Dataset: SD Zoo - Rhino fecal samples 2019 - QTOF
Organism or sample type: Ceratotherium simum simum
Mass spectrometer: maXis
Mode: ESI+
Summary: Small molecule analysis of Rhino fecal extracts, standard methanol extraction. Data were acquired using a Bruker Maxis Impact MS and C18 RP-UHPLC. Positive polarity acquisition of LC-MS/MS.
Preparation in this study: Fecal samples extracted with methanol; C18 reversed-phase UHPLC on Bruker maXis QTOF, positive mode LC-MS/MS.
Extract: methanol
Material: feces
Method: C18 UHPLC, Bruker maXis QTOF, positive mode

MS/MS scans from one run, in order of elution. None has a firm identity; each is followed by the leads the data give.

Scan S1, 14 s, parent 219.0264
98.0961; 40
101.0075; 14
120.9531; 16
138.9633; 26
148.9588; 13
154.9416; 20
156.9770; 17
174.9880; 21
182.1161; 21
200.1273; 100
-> Reads as inorganic or metal-containing ion. A better scan would help confirm this.

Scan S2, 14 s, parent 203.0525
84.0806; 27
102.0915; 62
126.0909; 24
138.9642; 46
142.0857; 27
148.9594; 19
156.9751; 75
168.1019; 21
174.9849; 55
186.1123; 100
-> Reads as inorganic or metal-containing ion. A better scan would help confirm this.

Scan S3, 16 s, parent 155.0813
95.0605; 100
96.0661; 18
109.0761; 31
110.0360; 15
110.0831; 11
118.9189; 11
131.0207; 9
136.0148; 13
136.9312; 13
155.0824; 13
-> C7H11N2O2+; most likely C7H10N2O2 as [M+H]+. No structure assigned.
Ranked candidates for C7H10N2O2 [M+H]+: 3-(3-methylimidazol-4-yl)propanoic acid, Cn1cncc1CCC(=O)O, p=15%; not listed, p=85%

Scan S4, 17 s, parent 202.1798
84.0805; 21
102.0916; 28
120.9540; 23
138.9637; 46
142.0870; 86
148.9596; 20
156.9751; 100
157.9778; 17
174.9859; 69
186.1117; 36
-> Ion formula C11H24NO2+; adduct and structure open. A better scan would help confirm this. Much of the strong signal is not assigned to this ion.

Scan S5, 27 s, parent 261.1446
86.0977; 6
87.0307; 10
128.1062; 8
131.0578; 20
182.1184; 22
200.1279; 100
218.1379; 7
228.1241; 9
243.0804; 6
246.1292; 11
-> Best ion formula, uncertain: C11H21N2O5+.

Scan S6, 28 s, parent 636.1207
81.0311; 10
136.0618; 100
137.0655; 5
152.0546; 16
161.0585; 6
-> C20H28N7O13P2+; most likely C20H27N7O13P2 as [M+H]+. No structure assigned. Class: Pyrimidine nucleotides.
Ranked candidates for C20H27N7O13P2 [M+H]+: Cc1cn(C2CC(O)C(COP(=O)(O)OC3CC(n4cnc5c(N)ncnc54)OC3COP(=O)(O)O)O2)c(=O)[nH]c1=O, p=12%; Cc1cn(C2CC(OP(=O)(O)OCC3OC(n4cnc5c(N)ncnc54)CC3O)C(COP(=O)(O)O)O2)c(=O)[nH]c1=O, p=3%; not listed, p=85%

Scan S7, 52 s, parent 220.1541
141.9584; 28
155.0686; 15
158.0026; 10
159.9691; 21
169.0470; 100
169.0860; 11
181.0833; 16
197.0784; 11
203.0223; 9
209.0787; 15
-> Best ion formula, uncertain: C10H22NO4+. Much of the strong signal is not assigned to this ion.

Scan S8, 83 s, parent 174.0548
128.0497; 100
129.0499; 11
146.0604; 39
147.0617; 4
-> [M+H]+ of C10H7NO2; best candidate, uncertain: 2-quinolinecarboxylic acid, O=C(O)c1ccc2ccccc2n1.
Ranked candidates for C10H7NO2 [M+H]+: 2-quinolinecarboxylic acid, O=C(O)c1ccc2ccccc2n1, p=64%; not listed, p=36%

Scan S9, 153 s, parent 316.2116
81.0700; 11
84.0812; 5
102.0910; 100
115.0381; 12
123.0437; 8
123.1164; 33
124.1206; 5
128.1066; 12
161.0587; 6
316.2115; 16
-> C16H30NO5+; most likely C16H29NO5 as [M+H]+. No structure assigned. Class: Fatty Acyls.
Ranked candidates for C16H29NO5 [M+H]+: COC(=O)CCC(=O)OCCN1C(C)(C)CC(O)CC1(C)C, p=11%; CC1(C)CC(OC(=O)CCCC(=O)O)CC(C)(C)N1CCO (in silico), p=3%; COC(=O)CCC(=O)OC1CC(C)(C)N(CCO)C(C)(C)C1 (in silico), p=3%; not listed, p=83%

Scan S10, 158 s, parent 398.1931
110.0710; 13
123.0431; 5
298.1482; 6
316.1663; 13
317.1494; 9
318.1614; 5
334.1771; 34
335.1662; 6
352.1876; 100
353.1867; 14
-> Best ion formula, uncertain: C18H28N3O7+.

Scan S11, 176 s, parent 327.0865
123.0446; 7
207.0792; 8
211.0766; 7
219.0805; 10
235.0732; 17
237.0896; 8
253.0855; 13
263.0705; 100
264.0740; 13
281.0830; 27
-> C18H15O6+; most likely C18H14O6 as [M+H]+. No structure assigned.

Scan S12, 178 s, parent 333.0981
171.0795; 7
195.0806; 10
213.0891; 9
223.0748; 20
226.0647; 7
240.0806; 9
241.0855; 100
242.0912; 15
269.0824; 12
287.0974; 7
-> Ion formula C17H17O7+; adduct and structure open. A better scan would help confirm this.

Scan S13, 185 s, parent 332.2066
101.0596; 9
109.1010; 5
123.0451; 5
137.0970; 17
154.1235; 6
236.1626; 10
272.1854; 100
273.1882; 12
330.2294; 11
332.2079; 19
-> C16H30NO6+; most likely C16H29NO6 as [M+H]+. No structure assigned.

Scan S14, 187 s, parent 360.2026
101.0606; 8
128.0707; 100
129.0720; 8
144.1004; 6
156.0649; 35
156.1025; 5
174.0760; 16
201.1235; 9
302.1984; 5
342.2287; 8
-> C17H30NO7+; most likely C17H29NO7 as [M+H]+. No structure assigned.

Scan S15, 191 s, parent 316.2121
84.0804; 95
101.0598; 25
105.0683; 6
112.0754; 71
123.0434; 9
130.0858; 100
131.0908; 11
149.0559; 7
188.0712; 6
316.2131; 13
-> Best ion formula, uncertain: C16H30NO5+.
